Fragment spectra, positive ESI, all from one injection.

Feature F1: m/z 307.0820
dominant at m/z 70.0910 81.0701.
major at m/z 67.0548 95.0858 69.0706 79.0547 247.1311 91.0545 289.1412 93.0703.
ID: Ion formula probably C16H11N4O3+. The call may need more than this one scan. It comes off at 272 s.

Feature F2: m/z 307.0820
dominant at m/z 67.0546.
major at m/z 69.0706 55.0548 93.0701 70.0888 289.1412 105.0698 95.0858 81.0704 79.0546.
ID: Low-mass fragments fit 95.0858 C7H11+, 93.0701 C7H9+, 81.0704 C6H9+, 79.0546 C6H7+, 69.0706 C5H9+, 67.0546 C5H7+, 55.0548 C4H7+. Ranked ion formulas (unconfirmed): C15H15O7+ (70% of fragment height). It comes off at 274 s.

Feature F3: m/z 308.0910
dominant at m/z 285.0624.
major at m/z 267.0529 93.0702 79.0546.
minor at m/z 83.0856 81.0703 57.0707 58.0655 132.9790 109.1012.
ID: Low-mass fragments fit 93.0702 C7H9+, 83.0856 C6H11+, 81.0703 C6H9+, 79.0546 C6H7+, 58.0655 C3H8N+, 57.0707 C4H9+. It comes off at 284 s.

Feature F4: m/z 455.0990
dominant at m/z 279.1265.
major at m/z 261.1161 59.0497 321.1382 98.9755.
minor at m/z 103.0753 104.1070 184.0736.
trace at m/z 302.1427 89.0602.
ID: Low-mass fragments fit 104.1070 C5H14NO+, 89.0602 C4H9O2+, 59.0497 C3H7O+. Commonly read as 104.1070 (choline), though other structures fit. It comes off at 275 s.

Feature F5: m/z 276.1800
dominant at m/z 176.1430 [C12H18N+].
minor at m/z 118.0649 [C8H8N+] 119.0728 70.0599.
trace at m/z 56.9652 59.0497 [C3H7O+] 91.0544 [C7H7+] 120.0808 [C8H10N+] 199.1318 55.0549.
ID: Ion formula probably C13H26NO5+. This scan alone may not settle the call. It comes off at 277 s.

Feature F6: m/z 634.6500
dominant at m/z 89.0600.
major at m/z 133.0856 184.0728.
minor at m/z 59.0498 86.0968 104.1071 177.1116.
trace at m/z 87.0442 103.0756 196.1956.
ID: Low-mass fragments fit 104.1071 C5H14NO+, 89.0600 C4H9O2+, 87.0442 C4H7O2+, 86.0968 C5H12N+, 59.0498 C3H7O+. Commonly read as 104.1071 (choline), 89.0600 (polyethylene glycol unit), though other structures fit. It comes off at 273 s.

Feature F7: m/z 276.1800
dominant at m/z 176.1430 [C12H18N+].
minor at m/z 118.0650 [C8H8N+] 70.0595 119.0732 56.9655.
trace at m/z 57.0704 [C4H9+] 71.0861 [C5H11+] 70.0656 [C4H8N+] 229.9286 52.9731.
ID: Ion formula probably C13H26NO5+. This scan alone may not settle the call. It comes off at 278 s.

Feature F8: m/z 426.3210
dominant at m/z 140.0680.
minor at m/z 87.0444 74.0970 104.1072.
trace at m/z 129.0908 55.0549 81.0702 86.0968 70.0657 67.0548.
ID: Ion formula probably C24H44NO5+. This scan alone may not settle the call. Much of the strong signal is not assigned to this ion. It comes off at 280 s.

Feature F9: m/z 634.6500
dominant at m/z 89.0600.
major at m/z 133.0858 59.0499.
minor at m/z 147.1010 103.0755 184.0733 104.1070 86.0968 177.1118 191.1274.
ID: Low-mass fragments fit 104.1070 C5H14NO+, 89.0600 C4H9O2+, 86.0968 C5H12N+, 59.0499 C3H7O+. Commonly read as 89.0600 (polyethylene glycol unit), though other structures fit. It comes off at 271 s.

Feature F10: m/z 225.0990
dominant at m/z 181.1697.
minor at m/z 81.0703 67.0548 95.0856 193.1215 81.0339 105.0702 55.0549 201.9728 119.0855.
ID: Low-mass fragments fit 105.0702 C8H9+, 95.0856 C7H11+, 81.0703 C6H9+, 67.0548 C5H7+, 55.0549 C4H7+. It comes off at 262 s.

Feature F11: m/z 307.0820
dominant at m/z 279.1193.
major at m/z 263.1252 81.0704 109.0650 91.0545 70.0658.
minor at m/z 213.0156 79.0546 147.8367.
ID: Ion formula probably C16H11N4O3+. The call may need more than this one scan. It comes off at 270 s.

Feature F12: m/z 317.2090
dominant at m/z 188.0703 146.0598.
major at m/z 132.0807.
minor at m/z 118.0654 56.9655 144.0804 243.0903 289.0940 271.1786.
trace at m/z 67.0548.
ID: Ion formula probably C20H29O3+. This scan alone may not settle the call. Much of the strong signal is not assigned to this ion. It comes off at 259 s.

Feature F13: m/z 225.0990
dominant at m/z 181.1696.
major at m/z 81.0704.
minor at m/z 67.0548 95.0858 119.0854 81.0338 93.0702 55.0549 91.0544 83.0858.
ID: Low-mass fragments fit 95.0858 C7H11+, 93.0702 C7H9+, 91.0544 C7H7+, 83.0858 C6H11+, 81.0704 C6H9+, 67.0548 C5H7+, 55.0549 C4H7+. Commonly read as 91.0544 (benzyl or tropylium), though other structures fit. It comes off at 260 s.

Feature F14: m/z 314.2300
dominant at m/z 103.0544 [C8H7+] 166.1224 [C10H16NO+].
major at m/z 107.0494 [C7H7O+] 85.0288 [C4H5O2+] 70.0657 [C4H8N+] 91.0545 [C7H7+] 314.2342 [precursor] 131.0490 [C9H7O+].
minor at m/z 93.0700 [C7H9+] 86.0968 [C5H12N+].
ID: Ion formula probably C17H32NO4+. This scan alone may not settle the call. It comes off at 279 s.

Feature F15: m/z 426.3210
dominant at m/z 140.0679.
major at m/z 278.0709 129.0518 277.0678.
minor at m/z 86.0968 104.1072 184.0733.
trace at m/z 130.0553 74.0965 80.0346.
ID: Ion formula probably C24H44NO5+. This scan alone may not settle the call. Much of the strong signal is not assigned to this ion. It comes off at 278 s.

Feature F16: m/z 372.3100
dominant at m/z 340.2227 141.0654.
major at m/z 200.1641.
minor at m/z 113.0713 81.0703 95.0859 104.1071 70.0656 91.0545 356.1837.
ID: Ion formula probably C21H42NO4+. This scan alone may not settle the call. It comes off at 274 s.

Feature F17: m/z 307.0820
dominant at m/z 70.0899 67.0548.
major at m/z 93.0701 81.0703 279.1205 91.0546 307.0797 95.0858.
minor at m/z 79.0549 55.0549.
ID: Ion formula probably C16H11N4O3+. The call may need more than this one scan. It comes off at 268 s.

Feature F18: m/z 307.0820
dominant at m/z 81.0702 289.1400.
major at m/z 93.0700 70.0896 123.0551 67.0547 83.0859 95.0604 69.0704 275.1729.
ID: Ion formula probably C16H11N4O3+. The call may need more than this one scan. It comes off at 275 s.

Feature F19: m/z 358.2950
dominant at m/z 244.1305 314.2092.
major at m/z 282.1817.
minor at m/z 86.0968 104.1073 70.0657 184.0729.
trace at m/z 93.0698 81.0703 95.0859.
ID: Ion formula probably C20H40NO4+. This scan alone may not settle the call. Much of the strong signal is not assigned to this ion. It comes off at 262 s.

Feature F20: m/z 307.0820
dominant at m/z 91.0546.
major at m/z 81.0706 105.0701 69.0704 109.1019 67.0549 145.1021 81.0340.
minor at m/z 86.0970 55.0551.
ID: Ion formula probably C16H11N4O3+. The call may need more than this one scan. It comes off at 267 s.

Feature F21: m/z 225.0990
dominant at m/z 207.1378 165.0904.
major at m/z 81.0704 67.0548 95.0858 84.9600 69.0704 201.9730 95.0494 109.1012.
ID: Low-mass fragments fit 109.1012 C8H13+, 95.0858 C7H11+, 81.0704 C6H9+, 69.0704 C5H9+, 67.0548 C5H7+. It comes off at 284 s.

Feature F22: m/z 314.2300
dominant at m/z 85.0288 [C4H5O2+].
major at m/z 314.2314 [precursor].
trace at m/z 255.1580 [C14H23O4+ (C3H9N lost)] 69.0705 [C5H9+] 268.1900 [C15H26NO3+ (C2H6O lost)] 60.0814 [C3H10N+] 153.1268 [C10H17O+] 95.0856 [C7H11+] 296.1836 67.0548 [C5H7+].
ID: Ion formula probably C17H32NO4+. It comes off at 272 s.

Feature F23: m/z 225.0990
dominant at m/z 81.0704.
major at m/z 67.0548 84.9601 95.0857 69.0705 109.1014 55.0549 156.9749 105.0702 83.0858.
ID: Low-mass fragments fit 109.1014 C8H13+, 105.0702 C8H9+, 95.0857 C7H11+, 83.0858 C6H11+, 81.0704 C6H9+, 69.0705 C5H9+, 67.0548 C5H7+, 55.0549 C4H7+. It comes off at 281 s.

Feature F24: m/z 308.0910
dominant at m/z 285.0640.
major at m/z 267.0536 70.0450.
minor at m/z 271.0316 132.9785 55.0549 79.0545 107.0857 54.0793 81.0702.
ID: Low-mass fragments fit 107.0857 C8H11+, 81.0702 C6H9+, 79.0545 C6H7+, 55.0549 C4H7+. It comes off at 283 s.

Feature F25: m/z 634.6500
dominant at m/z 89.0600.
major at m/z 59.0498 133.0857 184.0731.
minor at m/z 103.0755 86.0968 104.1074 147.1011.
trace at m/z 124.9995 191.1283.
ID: Low-mass fragments fit 104.1074 C5H14NO+, 89.0600 C4H9O2+, 86.0968 C5H12N+, 59.0498 C3H7O+. Commonly read as 104.1074 (choline), 89.0600 (polyethylene glycol unit), though other structures fit. It comes off at 268 s.

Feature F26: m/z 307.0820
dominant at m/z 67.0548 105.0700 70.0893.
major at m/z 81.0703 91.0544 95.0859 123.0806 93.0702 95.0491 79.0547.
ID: Ion formula probably C16H11N4O3+. The call may need more than this one scan. It comes off at 276 s.

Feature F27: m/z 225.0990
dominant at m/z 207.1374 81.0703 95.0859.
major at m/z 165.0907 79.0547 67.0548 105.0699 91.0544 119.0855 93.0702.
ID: Low-mass fragments fit 105.0699 C8H9+, 95.0859 C7H11+, 93.0702 C7H9+, 91.0544 C7H7+, 81.0703 C6H9+, 79.0547 C6H7+, 67.0548 C5H7+. Commonly read as 91.0544 (benzyl or tropylium), though other structures fit. It comes off at 283 s.

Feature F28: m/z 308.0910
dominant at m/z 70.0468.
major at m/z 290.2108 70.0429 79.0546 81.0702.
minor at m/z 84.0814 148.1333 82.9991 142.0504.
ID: Low-mass fragments fit 148.1333 C7H18NO2+, 142.0504 C6H8NO3+, 84.0814 C5H10N+, 81.0702 C6H9+, 79.0546 C6H7+. Commonly read as 84.0814 (lysine or pipecolate immonium), though other structures fit. It comes off at 280 s.

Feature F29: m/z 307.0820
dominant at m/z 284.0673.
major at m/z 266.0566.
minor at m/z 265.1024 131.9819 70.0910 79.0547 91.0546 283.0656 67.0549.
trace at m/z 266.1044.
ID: Ion formula probably C16H11N4O3+. The call may need more than this one scan. Much of the strong signal is not assigned to this ion. It comes off at 283 s.

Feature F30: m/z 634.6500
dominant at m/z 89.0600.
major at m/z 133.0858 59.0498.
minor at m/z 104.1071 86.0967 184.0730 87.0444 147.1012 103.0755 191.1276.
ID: Low-mass fragments fit 104.1071 C5H14NO+, 89.0600 C4H9O2+, 87.0444 C4H7O2+, 86.0967 C5H12N+, 59.0498 C3H7O+. Commonly read as 104.1071 (choline), 89.0600 (polyethylene glycol unit), though other structures fit. It comes off at 272 s.

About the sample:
Species: Papio
MS platform: Q Exactive
Study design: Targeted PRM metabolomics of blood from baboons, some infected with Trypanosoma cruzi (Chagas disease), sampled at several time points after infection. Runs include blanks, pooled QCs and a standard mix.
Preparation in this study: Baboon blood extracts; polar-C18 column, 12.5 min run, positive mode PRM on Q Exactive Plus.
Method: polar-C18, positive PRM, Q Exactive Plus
Material: blood
Dataset: Massive UTEP BB Pos PRM 04192019
